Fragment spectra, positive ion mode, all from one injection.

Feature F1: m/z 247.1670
  107.061	6 C6H7N2+
  124.087	100 C6H10N3+
  125.090	5
  148.088	21
  149.092	5
  165.113	10 C8H13N4+
ID: Ion formula probably C12H19N6+. (p = 0.74). Elutes at 10.0 min.

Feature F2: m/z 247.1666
  83.061	4 C4H7N2+
  107.061	10 C6H7N2+
  124.087	100 C6H10N3+
  125.087	5
  148.087	24 C8H10N3+
  165.114	7 C8H13N4+
ID: Ion formula probably C12H19N6+. (p = 0.74). Elutes at 9.4 min.

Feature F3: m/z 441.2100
  121.062	28 C6H10NaO+
  123.042	100
  137.058	23 C6H10NaO2+
  139.074	15 C6H12NaO2+
  163.073	16 C8H12NaO2+
  164.080	14
  165.053	26 C7H10NaO3+
  177.089	19 C9H14NaO2+
  179.068	21 C8H12NaO3+
  179.104	34 C9H16NaO2+
  181.084	48 C8H14NaO3+
  183.064	37 C7H12NaO4+
  193.084	39 C9H14NaO3+
  195.099	32 C9H16NaO3+
  197.078	21
  207.097	10
  209.080	31 C11H13O4+
  211.093	12
  223.095	20 C10H16NaO4+
  225.073	15 C9H14NaO5+
  235.092	10
  235.128	24
  237.108	61
  237.146	26 C12H22NaO3+
  249.108	12
  251.091	18
  251.126	35 C12H20NaO4+
  253.105	19 C11H18NaO5+
  253.138	11
  255.119	44
  267.122	21 C14H19O5+
  295.152	23 C14H24NaO5+
  311.145	23
  351.176	12
  439.229	21
  441.214	18 C20H34NaO9+ (precursor)
ID: Ion C20H34NaO9+, likely [M+Na]+ of C20H34O9; structure open. This scan alone may not settle the call. (p = 0.81). Elutes at 10.0 min.

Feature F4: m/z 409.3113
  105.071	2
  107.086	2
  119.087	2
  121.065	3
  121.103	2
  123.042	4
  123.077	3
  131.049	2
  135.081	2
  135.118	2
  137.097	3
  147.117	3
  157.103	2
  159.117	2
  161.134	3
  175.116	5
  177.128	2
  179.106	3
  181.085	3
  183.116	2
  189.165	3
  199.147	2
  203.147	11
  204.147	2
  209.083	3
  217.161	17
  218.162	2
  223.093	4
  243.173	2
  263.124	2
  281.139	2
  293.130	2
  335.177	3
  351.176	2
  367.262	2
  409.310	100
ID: Composition C28H41O2+; not identified further. This scan alone may not settle the call. Elutes at 7.4 min.

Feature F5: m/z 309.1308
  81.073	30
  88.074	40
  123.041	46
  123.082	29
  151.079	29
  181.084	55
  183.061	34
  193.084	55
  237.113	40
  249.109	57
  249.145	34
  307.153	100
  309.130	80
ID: Ion formula probably C14H22NaO6+. Elutes at 8.8 min.

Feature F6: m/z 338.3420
  69.070	24 C5H9+
  71.085	20 C5H11+
  79.055	16 C6H7+
  81.071	38 C6H9+
  83.086	88 C6H11+
  86.061	24 C4H8NO+
  93.071	22 C7H9+
  95.086	88 C7H11+
  97.065	56 C6H9O+
  97.101	100 C7H13+
  100.077	66
  107.085	60 C8H11+
  109.101	52 C8H13+
  111.081	45 C7H11O+
  111.117	32 C8H15+
  114.091	57 C6H12NO+
  121.102	70 C9H13+
  123.117	25 C9H15+
  125.096	41 C8H13O+
  128.107	35 C7H14NO+
  135.118	72 C10H15+
  139.112	44 C9H15O+
  142.123	34 C8H16NO+
  149.132	73 C11H17+
  153.127	21 C10H17O+
  163.149	37 C12H19+
  167.142	18
  170.155	17 C10H20NO+
  177.163	29
  181.162	16
  209.081	19
  296.334	37
  303.306	56 C22H39+
  304.309	16
  321.314	34
  338.342	56 C22H44NO+ (precursor)
ID: Ion C22H44NO+, likely [M+H]+ of C22H43NO; structure open. Likely class: Fatty Acyls. (p = 0.95). Elutes at 9.4 min.

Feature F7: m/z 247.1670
  107.061	4 C6H7N2+
  124.088	100 C6H10N3+
  148.087	22 C8H10N3+
  165.112	14
ID: Ion formula probably C12H19N6+. (p = 0.74). Elutes at 8.3 min.

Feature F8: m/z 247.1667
  83.061	6 C4H7N2+
  107.060	13 C6H7N2+
  124.087	100 C6H10N3+
  125.090	11
  148.087	24 C8H10N3+
  165.112	7
ID: Ion formula probably C12H19N6+. (p = 0.74). Elutes at 8.9 min.

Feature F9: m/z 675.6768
  95.086	5 C7H11+
  97.101	4 C7H13+
  111.082	7
  114.091	4 C6H12NO+
  121.102	5 C9H13+
  123.043	7
  125.130	7
  135.118	6 C10H15+
  137.058	6
  137.130	5
  138.066	5
  149.132	7
  151.073	5
  163.073	4
  167.142	4
  181.084	10
  184.171	7 C11H22NO+
  193.085	7
  195.103	7
  197.079	8
  198.187	4
  205.197	4
  209.076	9
  255.123	5
  265.252	4
  268.263	6 C17H34NO+
  303.306	22
  304.311	6
  321.317	36
  329.156	8
  338.342	100 C22H44NO+
  339.175	4
  339.344	19
  341.156	5
  369.189	12
  385.184	5
ID: Ion formula probably C44H87N2O2+. (p = 0.59). Elutes at 8.9 min.

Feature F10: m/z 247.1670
  80.949	5
  84.959	6
  124.087	100 C6H10N3+
  125.087	11
  148.087	30 C8H10N3+
  165.112	12
  166.116	5
ID: Ion formula probably C12H19N6+. (p = 0.74). Elutes at 7.9 min.

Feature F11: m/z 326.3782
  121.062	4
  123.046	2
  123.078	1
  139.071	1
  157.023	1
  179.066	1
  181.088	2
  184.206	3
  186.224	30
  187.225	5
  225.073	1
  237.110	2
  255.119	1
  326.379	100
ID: Composition C22H48N+; not identified further. This scan alone may not settle the call. Elutes at 7.1 min.

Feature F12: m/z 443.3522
  95.088	4
  107.087	6 C8H11+
  109.102	5 C8H13+
  121.101	7 C9H13+
  123.041	4
  135.117	4 C10H15+
  149.132	5 C11H17+
  161.133	7 C12H17+
  163.147	4
  175.148	4 C13H19+
  177.164	100 C13H21+
  178.167	14
  189.163	12 C14H21+
  191.177	5
  201.164	4 C15H21+
  203.179	23 C15H23+
  204.185	5
ID: Ion C29H47O3+, likely [M+H]+ of C29H46O3; structure open. Likely class: Prenol lipids. (p = 0.85). Elutes at 7.0 min.

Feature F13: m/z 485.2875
  98.984	12 H4O4P+
  109.101	6 C8H13+
  139.113	4 C9H15O+
  155.011	8 C3H8O5P+
  173.023	11
  209.075	5
  313.275	100 C19H37O3+
  314.277	25
  419.174	5
ID: Likely the lipid LPG 16:0 (C22H45O9P, [M+H]+). (p = 0.88). Elutes at 6.5 min.

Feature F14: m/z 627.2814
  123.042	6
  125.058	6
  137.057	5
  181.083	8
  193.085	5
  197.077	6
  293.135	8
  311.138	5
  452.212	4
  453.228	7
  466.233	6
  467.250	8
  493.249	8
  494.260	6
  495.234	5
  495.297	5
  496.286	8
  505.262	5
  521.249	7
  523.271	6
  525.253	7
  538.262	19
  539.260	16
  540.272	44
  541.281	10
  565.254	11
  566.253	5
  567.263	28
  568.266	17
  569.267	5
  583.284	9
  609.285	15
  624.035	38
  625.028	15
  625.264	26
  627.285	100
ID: Ion formula probably C35H39N4O7+. This scan alone may not settle the call. Elutes at 7.6 min.

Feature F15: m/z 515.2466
  121.063	19 C6H7N3+•
  123.042	100
  137.057	66
  165.051	16
  165.089	12 C6H9N6+
  179.069	14 C6H7N6O+
  181.084	48 C6H9N6O+
  183.062	28
  184.887	13
  191.068	13 C7H7N6O+
  193.084	27 C7H9N6O+
  195.099	42
  197.079	48
  207.100	14 C8H11N6O+
  209.080	33 C11H13O4+
  211.094	22 C7H11N6O2+
  223.095	32 C8H11N6O2+
  235.130	18
  237.108	54 C8H17N2O6+
  238.113	14
  239.127	27 C11H17N3O3+•
  251.126	17 C10H15N6O2+
  253.105	17 C9H13N6O3+
  253.141	17 C10H17N6O2+
  255.120	39
  256.124	12
  267.119	24 C9H19N2O7+
  269.135	37 C9H21N2O7+
  271.119	24 C14H15N4O2+
  293.169	12
  309.132	13 C14H19N3O5+•
  311.148	17 C14H21N3O5+•
  325.163	27 C13H21N6O4+
  353.196	14
  385.197	11
  513.263	21
ID: Ion formula probably C21H35N6O9+. This spectrum alone may not be enough to confirm it. (p = 0.70). Elutes at 9.8 min.

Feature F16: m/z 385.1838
  109.102	10 C8H13+
  121.062	48 C6H10NaO+
  122.067	6
  123.041	75
  124.046	9
  125.020	17
  137.058	32 C6H10NaO2+
  138.064	13
  139.073	15 C6H12NaO2+
  163.073	11 C8H12NaO2+
  164.084	10
  165.051	12
  177.089	10 C9H14NaO2+
  179.069	26 C8H12NaO3+
  179.103	7
  181.085	25 C8H14NaO3+
  183.064	48
  193.082	10
  195.100	17 C9H16NaO3+
  197.079	32 C8H14NaO4+
  221.112	8
  223.094	22 C10H16NaO4+
  225.074	9 C9H14NaO5+
  235.134	6 C14H19O3+
  237.110	10 C11H18NaO4+
  238.111	7
  239.090	7 C10H16NaO5+
  251.095	6
  253.105	11 C11H18NaO5+
  253.142	9 C12H22NaO4+
  255.120	100 C11H20NaO5+
  256.122	13
  295.156	17
  311.143	9
  383.204	12
  383.281	9
ID: Ion formula probably C17H30NaO8+. (p = 0.60). Elutes at 9.6 min.

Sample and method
MS platform: maXis
Study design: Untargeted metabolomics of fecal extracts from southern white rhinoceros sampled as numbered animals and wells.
This injection: method: C18 RP-UHPLC, positive mode, Bruker maXis Impact; run type: pooled QC
Data set: SD Zoo - TheWilds - Maxis
Tags: Rhino, fecal
MassIVE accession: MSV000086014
